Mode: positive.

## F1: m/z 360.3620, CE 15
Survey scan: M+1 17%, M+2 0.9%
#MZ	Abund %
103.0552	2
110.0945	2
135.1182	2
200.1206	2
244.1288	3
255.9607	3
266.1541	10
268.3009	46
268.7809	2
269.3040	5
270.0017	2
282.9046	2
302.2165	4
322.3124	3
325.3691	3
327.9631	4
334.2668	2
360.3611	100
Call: [M]+ of C25H46N; a weak lead is Cetalkonium, CCCCCCCCCCCCCCCC[N+](C)(C)Cc1ccccc1 or something close to it. Likely class: Benzene and substituted derivatives. A better scan would help confirm this. RT 19.7 min.
Peaks: 360.3611 precursor; 268.3009 C18H38N+ (loss of C7H8); 103.0552 C8H7+
Chance of each structure for C25H46N [M]+: Cetalkonium, CCCCCCCCCCCCCCCC[N+](C)(C)Cc1ccccc1, p=0.54; something else, p=0.46

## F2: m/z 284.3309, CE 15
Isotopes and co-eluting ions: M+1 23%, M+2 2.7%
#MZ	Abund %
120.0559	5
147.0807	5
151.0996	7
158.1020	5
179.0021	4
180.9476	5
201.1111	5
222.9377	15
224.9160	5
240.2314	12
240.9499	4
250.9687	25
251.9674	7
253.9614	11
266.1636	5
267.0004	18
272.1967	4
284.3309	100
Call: Tentative composition C19H42N+. A better scan would help confirm this. RT 19.8 min.

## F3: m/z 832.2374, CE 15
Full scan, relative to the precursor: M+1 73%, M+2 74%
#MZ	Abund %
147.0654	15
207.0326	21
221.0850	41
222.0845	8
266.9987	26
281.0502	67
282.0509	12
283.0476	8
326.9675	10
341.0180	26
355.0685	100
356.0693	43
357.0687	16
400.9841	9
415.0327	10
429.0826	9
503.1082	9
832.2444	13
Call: By mass alone: 147.0654 C6H11O4+. RT 20.1 min.

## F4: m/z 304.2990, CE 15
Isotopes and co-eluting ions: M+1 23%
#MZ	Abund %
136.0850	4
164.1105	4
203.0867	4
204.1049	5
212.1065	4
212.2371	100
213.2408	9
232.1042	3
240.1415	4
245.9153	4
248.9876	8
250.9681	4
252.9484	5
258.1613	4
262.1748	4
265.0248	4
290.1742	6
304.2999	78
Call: [M]+ of C21H38N; a weak lead is Benzododecinium, CCCCCCCCCCCC[N+](C)(C)Cc1ccccc1 or something close to it. RT 20.2 min.
Peaks: 304.2999 precursor; 212.2371 C14H30N+ (loss of C7H8)
Chance of each structure for C21H38N [M]+: Benzododecinium, CCCCCCCCCCCC[N+](C)(C)Cc1ccccc1, p=0.58; something else, p=0.42

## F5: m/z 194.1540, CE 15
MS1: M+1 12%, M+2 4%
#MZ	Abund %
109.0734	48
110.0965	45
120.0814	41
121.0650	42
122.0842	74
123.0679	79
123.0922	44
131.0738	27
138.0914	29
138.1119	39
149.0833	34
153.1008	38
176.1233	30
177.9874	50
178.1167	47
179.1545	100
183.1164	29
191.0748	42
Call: Tentative composition C12H20NO+. A better scan would help confirm this. Some main peaks are unassigned, so the spectrum may be mixed. RT 20.2 min.

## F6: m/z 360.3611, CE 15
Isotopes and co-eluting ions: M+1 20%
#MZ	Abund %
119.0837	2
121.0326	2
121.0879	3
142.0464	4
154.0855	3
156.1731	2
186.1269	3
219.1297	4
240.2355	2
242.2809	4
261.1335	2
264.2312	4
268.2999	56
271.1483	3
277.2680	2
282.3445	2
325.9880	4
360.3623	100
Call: [M]+ of C25H46N; a weak lead is Cetalkonium, CCCCCCCCCCCCCCCC[N+](C)(C)Cc1ccccc1 or something close to it. Likely class: Benzene and substituted derivatives. RT 20.3 min.
Peaks: 360.3623 precursor; 268.2999 C18H38N+ (loss of C7H8)
Chance of each structure for C25H46N [M]+: Cetalkonium, CCCCCCCCCCCCCCCC[N+](C)(C)Cc1ccccc1, p=0.58; benzyl-diethyl-tetradecylazanium, CCCCCCCCCCCCCC[N+](CC)(CC)Cc1ccccc1, p=0.03; something else, p=0.39

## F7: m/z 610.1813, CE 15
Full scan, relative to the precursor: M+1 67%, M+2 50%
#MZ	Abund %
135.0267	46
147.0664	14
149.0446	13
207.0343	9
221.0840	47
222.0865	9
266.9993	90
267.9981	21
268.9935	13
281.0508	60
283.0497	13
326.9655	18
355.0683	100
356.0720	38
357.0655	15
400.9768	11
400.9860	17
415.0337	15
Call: By mass alone: 149.0446 C5H9O5+, 147.0664 C7H7N4+. RT 20.5 min.

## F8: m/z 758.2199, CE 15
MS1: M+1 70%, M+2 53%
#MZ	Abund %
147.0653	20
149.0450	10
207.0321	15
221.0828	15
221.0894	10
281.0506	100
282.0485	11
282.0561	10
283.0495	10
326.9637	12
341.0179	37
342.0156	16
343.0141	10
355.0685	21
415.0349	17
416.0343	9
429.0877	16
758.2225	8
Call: By mass alone: 149.0450 C5H9O5+, 147.0653 C6H11O4+. RT 20.6 min.

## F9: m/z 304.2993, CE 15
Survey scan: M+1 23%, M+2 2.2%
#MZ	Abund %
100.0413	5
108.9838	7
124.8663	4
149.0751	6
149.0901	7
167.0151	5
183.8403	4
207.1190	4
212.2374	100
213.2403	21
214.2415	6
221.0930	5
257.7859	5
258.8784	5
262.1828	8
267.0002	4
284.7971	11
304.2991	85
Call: [M]+ of C21H38N; a weak lead is Benzododecinium, CCCCCCCCCCCC[N+](C)(C)Cc1ccccc1 or something close to it. RT 20.7 min.
Peaks: 304.2991 precursor; 212.2374 C14H30N+ (loss of C7H8)
Chance of each structure for C21H38N [M]+: Benzododecinium, CCCCCCCCCCCC[N+](C)(C)Cc1ccccc1, p=0.35; something else, p=0.65

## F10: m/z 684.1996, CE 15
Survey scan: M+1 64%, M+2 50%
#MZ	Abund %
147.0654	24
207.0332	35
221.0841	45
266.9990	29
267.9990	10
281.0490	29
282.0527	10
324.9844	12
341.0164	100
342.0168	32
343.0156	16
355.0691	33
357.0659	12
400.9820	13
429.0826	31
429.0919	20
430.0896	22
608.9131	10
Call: By mass alone: 147.0654 C6H11O4+. RT 20.7 min.

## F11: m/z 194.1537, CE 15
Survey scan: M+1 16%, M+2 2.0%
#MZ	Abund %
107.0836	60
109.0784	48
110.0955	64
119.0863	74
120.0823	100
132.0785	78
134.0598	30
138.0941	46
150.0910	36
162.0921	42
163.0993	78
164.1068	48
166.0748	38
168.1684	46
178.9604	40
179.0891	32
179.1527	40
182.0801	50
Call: Tentative composition C12H20NO+. A better scan would help confirm this. Some main peaks are unassigned, so the spectrum may be mixed. RT 20.9 min.

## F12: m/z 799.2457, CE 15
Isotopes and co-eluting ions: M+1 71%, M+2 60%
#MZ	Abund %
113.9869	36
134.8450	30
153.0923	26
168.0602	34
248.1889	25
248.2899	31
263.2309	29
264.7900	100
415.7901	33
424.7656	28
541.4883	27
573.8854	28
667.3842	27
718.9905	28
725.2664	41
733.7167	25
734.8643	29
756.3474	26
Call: Not annotated. RT 20.9 min.

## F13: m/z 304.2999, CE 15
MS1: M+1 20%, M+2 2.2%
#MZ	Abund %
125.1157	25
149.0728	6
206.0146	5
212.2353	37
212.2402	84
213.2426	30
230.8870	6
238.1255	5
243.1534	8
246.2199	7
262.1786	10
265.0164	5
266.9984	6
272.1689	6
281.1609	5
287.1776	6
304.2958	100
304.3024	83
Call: Ion formula C21H38N+; adduct and structure open. A better scan would help confirm this. RT 21.0 min.

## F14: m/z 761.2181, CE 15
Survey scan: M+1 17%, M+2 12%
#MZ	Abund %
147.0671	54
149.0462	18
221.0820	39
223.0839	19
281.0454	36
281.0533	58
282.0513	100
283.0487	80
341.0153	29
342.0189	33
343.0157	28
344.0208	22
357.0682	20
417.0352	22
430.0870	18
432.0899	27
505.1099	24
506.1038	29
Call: By mass alone: 149.0462 C6H5N4O+, 147.0671 C7H7N4+. RT 21.0 min.

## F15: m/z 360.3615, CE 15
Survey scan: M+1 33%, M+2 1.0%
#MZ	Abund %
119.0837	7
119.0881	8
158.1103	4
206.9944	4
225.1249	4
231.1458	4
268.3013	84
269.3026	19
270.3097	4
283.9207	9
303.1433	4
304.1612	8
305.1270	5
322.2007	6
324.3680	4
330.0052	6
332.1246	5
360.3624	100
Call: [M]+ of C25H46N; a weak lead is Cetalkonium, CCCCCCCCCCCCCCCC[N+](C)(C)Cc1ccccc1 or something close to it. Likely class: Benzene and substituted derivatives. RT 21.1 min.
Peaks: 360.3624 precursor; 268.3013 C18H38N+ (loss of C7H8)
Chance of each structure for C25H46N [M]+: Cetalkonium, CCCCCCCCCCCCCCCC[N+](C)(C)Cc1ccccc1, p=0.58; benzyl-diethyl-tetradecylazanium, CCCCCCCCCCCCCC[N+](CC)(CC)Cc1ccccc1, p=0.03; something else, p=0.39

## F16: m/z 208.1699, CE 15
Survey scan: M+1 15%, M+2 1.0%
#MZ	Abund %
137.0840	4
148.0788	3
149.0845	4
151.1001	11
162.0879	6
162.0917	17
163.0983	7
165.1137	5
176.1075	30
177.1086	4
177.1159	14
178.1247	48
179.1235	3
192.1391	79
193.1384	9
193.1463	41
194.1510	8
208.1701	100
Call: By mass alone: 165.1137 C8H13N4+. RT 21.1 min.

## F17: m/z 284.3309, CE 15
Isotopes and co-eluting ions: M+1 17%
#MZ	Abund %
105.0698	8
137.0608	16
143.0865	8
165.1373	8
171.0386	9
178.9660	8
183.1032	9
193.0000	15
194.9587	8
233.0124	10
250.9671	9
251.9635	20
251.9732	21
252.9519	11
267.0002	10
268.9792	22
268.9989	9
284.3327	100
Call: No annotation. RT 21.2 min.

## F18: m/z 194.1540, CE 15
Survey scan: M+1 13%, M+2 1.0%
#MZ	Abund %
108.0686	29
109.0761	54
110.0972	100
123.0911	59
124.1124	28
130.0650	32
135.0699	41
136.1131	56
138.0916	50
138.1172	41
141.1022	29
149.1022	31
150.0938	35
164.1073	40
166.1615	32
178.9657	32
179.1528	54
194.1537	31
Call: Tentative composition C12H20NO+. A better scan would help confirm this. Some main peaks are unassigned, so the spectrum may be mixed. RT 21.4 min.

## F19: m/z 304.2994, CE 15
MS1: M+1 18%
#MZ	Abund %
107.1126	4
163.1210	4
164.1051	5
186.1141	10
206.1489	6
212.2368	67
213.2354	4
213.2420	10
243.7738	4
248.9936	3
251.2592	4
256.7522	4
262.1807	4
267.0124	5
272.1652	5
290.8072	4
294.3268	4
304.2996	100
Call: [M]+ of C21H38N; a weak lead is Benzododecinium, CCCCCCCCCCCC[N+](C)(C)Cc1ccccc1 or something close to it. RT 21.5 min.
Peaks: 304.2996 precursor; 212.2368 C14H30N+ (loss of C7H8)
Chance of each structure for C21H38N [M]+: Benzododecinium, CCCCCCCCCCCC[N+](C)(C)Cc1ccccc1, p=0.35; something else, p=0.65

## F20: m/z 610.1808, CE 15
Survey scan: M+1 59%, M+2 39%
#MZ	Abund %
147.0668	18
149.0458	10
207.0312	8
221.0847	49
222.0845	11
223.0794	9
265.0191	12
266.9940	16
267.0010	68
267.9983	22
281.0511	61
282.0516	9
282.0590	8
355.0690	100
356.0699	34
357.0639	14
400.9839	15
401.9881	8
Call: By mass alone: 149.0458 C6H5N4O+, 147.0668 C7H7N4+. RT 21.6 min.

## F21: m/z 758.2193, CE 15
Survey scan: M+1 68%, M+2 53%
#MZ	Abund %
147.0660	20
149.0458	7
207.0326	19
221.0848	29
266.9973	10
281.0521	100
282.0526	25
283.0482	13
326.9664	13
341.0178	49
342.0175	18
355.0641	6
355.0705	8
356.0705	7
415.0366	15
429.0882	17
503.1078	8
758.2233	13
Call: Reads as siloxane background ion. RT 21.7 min.

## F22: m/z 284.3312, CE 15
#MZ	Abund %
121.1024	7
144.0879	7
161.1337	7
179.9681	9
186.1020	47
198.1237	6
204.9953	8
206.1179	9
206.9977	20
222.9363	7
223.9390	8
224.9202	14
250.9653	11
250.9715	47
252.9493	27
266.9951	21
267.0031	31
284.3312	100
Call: Tentative composition C19H42N+. A better scan would help confirm this. Some main peaks are unassigned, so the spectrum may be mixed. RT 21.8 min.

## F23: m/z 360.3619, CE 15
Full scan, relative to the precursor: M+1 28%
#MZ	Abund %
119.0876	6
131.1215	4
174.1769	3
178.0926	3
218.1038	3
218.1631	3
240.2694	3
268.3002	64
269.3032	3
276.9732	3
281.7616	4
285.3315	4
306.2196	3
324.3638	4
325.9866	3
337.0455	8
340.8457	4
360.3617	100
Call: [M]+ of C25H46N; a weak lead is Cetalkonium, CCCCCCCCCCCCCCCC[N+](C)(C)Cc1ccccc1 or something close to it. Likely class: Benzene and substituted derivatives. RT 21.9 min.
Peaks: 360.3617 precursor; 268.3002 C18H38N+ (loss of C7H8); 240.2694 C16H34N+ (loss of C9H12)
Chance of each structure for C25H46N [M]+: Cetalkonium, CCCCCCCCCCCCCCCC[N+](C)(C)Cc1ccccc1, p=0.58; something else, p=0.42

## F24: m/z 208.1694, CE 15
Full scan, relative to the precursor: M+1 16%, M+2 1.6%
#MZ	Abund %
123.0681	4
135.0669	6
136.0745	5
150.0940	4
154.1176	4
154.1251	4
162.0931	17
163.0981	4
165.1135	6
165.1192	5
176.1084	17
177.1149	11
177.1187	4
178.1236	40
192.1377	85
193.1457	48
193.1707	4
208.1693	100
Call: Tentative composition C13H22NO+. RT 21.9 min.
Peaks: 208.1693 precursor; 193.1457 C12H19NO+•; 192.1377 C12H18NO+ (loss of CH4); 178.1236 C11H16NO+ (loss of C2H6)
Chance of each structure for C13H21NO [M+H]+: CC(C)(C)c1ccc(O)c(C(C)(C)C)n1 (in silico), p=0.13; something else, p=0.87

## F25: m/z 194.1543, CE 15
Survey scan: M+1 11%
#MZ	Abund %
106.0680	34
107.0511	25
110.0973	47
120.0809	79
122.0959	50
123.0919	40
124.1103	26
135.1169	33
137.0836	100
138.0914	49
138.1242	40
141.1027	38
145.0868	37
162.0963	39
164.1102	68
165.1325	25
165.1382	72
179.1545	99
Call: By mass alone: 138.0914 C8H12NO+, 135.1169 C10H15+, 123.0919 C7H11N2+, 120.0809 C8H10N+. Possible markers: 120.0809 (phenylalanine immonium). RT 22.0 min.

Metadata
MS platform: Waters SYNAPT G2-S
